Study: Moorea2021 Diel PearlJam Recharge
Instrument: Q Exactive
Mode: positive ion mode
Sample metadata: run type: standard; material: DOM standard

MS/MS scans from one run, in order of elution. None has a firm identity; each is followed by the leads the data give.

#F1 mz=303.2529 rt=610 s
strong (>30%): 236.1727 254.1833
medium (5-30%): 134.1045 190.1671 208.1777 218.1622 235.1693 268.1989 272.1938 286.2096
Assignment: Likely formula C17H34O4 ([M+H]+, ion C17H35O4+). Much of the strong signal is not assigned to this ion.

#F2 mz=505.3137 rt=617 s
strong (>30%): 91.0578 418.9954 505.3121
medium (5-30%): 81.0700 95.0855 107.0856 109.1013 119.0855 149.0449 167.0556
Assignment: The ion is C27H46NaO7+. Another ion of the same compound would help confirm this.
Peak assignments: 81.0700 C6H9+; 95.0855 C7H11+; 107.0856 C8H11+; 109.1013 C8H13+; 119.0855 C9H11+; 149.0449 C5H9O5+; 167.0556 C5H11O6+; 505.3121 precursor

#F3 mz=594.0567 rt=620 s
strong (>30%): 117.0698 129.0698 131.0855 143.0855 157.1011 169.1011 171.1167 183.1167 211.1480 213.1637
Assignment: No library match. No formula scored well. By mass alone: 171.1167 C13H15+, 169.1011 C13H13+, 157.1011 C12H13+, 143.0855 C11H11+, 131.0855 C10H11+, 129.0698 C10H9+, 117.0698 C9H9+.

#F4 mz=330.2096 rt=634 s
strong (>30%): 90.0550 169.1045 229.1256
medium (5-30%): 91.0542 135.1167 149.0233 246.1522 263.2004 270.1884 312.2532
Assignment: Likely formula C17H31NO3S ([M+H]+, ion C17H32NO3S+).
Peak assignments: 90.0550 C3H8NO2+; 91.0542 C7H7+; 135.1167 C10H15+; 169.1045 C10H17S+; 229.1256 C12H21O2S+; 246.1522 C12H24NO2S+ loss of C5H8O; 263.2004 C17H27O2+ loss of H5NOS; 270.1884 C15H28NOS+ loss of C2H4O2

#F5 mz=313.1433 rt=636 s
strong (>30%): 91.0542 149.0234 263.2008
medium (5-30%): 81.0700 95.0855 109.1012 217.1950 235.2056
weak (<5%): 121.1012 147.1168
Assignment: [M+H]+ of C19H20O4; a weak lead is Benzyl butyl phthalate, CCCCOC(=O)c1ccccc1C(=O)OCc1ccccc1 or something close to it.
Possible structures for C19H20O4 [M+H]+ (probability): Benzyl butyl phthalate, CCCCOC(=O)c1ccccc1C(=O)OCc1ccccc1 0.13; none of these 0.87
Peak assignments: 81.0700 C6H9+; 91.0542 C7H7+; 95.0855 C7H11+; 109.1012 C8H13+; 121.1012 C9H13+; 147.1168 C11H15+; 149.0234 C8H5O3+

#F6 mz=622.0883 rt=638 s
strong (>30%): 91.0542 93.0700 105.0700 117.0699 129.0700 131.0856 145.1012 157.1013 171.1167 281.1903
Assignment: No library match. Ranked ion formulas (unconfirmed): C22H24NO20+, score 0.74. Under C22H24NO20+: main product ions: 171.1167 C13H15+, 157.1013 C12H13+, 145.1012 C11H13+, 131.0856 C10H11+, 129.0700 C10H9+, 117.0699 C9H9+, 105.0700 C8H9+, 93.0700 C7H9+, 91.0542 C7H7+.

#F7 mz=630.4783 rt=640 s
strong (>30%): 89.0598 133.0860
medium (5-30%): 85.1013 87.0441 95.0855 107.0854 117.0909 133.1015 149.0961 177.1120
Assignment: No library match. No formula scored well. By mass alone: 149.0961 C10H13O+, 133.1015 C10H13+, 133.0860 C6H13O3+, 117.0909 C6H13O2+, 107.0854 C8H11+, 95.0855 C7H11+, 89.0598 C4H9O2+, 87.0441 C4H7O2+, 85.1013 C6H13+.

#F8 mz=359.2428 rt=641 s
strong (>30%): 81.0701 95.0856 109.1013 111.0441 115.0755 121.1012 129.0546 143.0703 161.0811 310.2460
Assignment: Likely formula C19H34O6 ([M+H]+, ion C19H35O6+).
Peak assignments: 81.0701 C6H9+; 95.0856 C7H11+; 109.1013 C8H13+; 111.0441 C6H7O2+; 115.0755 C6H11O2+; 121.1012 C9H13+; 129.0546 C6H9O3+; 143.0703 C7H11O3+; 161.0811 C7H13O4+
